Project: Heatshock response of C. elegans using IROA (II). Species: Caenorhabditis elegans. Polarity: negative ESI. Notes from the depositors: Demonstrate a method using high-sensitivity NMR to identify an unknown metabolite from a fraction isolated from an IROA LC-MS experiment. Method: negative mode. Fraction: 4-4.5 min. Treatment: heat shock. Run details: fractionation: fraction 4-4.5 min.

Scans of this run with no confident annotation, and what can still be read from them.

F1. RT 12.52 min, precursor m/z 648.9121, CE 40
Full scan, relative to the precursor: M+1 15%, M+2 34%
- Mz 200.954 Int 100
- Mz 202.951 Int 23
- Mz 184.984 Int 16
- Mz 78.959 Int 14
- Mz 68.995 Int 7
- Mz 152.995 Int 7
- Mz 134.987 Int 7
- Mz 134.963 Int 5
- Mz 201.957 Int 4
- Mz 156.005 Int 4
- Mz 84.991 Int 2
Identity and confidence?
Likely inorganic or metal-containing ion.

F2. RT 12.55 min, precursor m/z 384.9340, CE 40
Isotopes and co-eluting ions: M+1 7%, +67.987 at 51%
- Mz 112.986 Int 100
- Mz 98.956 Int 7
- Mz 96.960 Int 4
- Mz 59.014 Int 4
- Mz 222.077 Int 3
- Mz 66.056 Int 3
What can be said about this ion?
Likely salt cluster ion: C6H2O8F6Na3-.

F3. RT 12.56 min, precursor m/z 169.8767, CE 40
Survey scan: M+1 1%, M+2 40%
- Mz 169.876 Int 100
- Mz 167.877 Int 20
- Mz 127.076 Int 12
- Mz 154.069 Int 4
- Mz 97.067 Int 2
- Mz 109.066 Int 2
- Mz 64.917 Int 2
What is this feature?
No confident formula. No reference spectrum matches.
